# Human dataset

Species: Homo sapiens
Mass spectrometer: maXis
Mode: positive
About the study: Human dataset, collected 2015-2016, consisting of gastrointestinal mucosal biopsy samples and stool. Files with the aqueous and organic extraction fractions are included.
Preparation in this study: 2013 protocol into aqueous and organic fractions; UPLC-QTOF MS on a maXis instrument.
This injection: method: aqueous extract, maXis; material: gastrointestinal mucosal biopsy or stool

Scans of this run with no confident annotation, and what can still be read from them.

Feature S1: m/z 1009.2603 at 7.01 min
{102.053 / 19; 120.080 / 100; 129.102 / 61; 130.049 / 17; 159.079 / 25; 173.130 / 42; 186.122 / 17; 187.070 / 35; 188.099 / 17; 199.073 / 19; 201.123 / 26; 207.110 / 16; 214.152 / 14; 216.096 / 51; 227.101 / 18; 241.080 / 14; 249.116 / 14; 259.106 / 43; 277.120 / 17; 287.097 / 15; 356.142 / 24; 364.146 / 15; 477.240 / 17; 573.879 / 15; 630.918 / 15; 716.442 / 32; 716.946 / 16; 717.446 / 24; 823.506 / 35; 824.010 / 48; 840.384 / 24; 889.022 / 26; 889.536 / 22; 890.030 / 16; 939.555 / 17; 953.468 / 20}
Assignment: Small ions: 130.049 C5H8NO3+, 120.080 C8H10N+. Commonly read as 120.080 (phenylalanine immonium), though other structures fit.

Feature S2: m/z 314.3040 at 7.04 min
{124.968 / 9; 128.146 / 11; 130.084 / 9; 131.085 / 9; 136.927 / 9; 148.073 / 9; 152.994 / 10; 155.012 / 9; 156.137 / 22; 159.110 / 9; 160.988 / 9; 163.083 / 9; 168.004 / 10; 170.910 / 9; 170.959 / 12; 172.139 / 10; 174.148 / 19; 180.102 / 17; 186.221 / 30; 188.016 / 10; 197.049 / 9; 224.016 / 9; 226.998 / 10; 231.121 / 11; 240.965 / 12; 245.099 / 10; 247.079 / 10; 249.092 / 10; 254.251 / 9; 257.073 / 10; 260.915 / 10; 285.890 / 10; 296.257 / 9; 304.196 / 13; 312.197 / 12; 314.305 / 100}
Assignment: Best ion formula, uncertain: C19H40NO2+.

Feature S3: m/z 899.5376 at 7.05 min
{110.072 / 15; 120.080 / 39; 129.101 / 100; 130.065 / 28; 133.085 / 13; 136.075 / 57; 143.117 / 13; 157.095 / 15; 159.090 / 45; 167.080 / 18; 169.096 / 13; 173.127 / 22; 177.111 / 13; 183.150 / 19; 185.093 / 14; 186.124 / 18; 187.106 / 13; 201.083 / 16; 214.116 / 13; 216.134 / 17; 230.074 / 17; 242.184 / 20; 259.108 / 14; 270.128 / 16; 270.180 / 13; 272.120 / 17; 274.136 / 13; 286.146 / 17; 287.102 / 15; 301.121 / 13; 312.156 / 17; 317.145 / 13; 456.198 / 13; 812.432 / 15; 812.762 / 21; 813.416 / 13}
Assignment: Small ions: 130.065 C9H8N+. Commonly read as 130.065 (indole methylene), though other structures fit.

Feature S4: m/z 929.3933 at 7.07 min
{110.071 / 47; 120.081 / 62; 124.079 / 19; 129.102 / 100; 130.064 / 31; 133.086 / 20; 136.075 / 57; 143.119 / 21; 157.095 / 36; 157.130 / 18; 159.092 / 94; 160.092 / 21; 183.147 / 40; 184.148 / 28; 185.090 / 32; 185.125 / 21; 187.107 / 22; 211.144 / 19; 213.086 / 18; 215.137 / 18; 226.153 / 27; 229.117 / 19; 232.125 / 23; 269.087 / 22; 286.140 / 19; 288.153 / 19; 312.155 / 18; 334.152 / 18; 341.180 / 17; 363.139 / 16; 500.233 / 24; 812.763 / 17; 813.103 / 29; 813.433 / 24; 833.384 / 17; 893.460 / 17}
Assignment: Small ions: 143.119 C7H15N2O+, 120.081 C8H10N+. Commonly read as 120.081 (phenylalanine immonium), though other structures fit.

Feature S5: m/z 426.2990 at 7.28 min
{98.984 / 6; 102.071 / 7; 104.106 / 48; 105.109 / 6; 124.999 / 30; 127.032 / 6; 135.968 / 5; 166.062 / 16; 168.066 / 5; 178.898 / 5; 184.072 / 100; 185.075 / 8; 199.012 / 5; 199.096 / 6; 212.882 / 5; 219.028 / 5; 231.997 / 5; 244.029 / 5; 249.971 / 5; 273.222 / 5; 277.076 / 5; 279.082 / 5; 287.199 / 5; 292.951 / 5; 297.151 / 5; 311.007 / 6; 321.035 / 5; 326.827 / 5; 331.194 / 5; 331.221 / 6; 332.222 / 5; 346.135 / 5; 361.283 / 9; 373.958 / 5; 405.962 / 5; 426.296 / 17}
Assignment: Best ion formula, uncertain: C20H45NO6P+.
Fragment ions: 426.296 C20H45NO6P+ precursor; 273.222 C19H29O+; 184.072 C5H15NO4P+; 166.062 C5H13NO3P+; 124.999 C2H6O4P+; 104.106 C5H14NO+; 98.984 H4O4P+

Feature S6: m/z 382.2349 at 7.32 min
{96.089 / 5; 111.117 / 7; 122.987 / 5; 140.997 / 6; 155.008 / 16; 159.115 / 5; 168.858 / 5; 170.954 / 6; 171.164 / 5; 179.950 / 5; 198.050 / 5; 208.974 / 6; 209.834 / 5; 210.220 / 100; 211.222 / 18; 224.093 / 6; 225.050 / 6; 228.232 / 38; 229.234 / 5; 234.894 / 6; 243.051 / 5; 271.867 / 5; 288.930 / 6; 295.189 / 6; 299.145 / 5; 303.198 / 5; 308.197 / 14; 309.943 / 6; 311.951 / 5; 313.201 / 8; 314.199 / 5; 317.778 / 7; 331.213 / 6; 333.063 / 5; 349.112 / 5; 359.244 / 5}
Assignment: Best ion formula, uncertain: C17H37NO6P+.
Fragment ions: 308.197 C14H31NO4P+ (loss of C3H6O2); 228.232 C14H30NO+; 210.220 C14H28N+; 111.117 C8H15+

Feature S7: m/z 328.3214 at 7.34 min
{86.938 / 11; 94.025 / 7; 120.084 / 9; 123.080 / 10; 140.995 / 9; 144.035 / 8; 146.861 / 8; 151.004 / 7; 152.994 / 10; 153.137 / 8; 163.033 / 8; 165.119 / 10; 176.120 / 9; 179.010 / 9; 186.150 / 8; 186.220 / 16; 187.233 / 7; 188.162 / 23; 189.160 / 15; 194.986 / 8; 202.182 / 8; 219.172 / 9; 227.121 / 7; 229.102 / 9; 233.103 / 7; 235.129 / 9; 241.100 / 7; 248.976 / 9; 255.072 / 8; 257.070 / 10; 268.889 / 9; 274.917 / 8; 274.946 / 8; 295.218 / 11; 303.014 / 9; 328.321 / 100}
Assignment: Best ion formula, uncertain: C20H42NO2+.

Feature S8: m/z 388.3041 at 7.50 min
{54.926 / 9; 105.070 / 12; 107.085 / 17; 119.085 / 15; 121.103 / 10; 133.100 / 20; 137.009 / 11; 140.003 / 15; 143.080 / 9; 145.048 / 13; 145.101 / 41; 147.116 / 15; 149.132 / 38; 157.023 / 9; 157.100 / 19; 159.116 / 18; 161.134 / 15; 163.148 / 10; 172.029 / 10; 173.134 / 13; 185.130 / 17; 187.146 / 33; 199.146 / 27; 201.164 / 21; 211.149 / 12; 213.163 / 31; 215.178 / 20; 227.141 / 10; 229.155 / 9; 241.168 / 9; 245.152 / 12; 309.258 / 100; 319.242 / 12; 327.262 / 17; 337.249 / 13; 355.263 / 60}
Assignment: Small ions: 163.148 C12H19+, 159.116 C12H15+, 149.132 C11H17+, 145.101 C11H13+, 119.085 C9H11+, 107.085 C8H11+, 105.070 C8H9+.
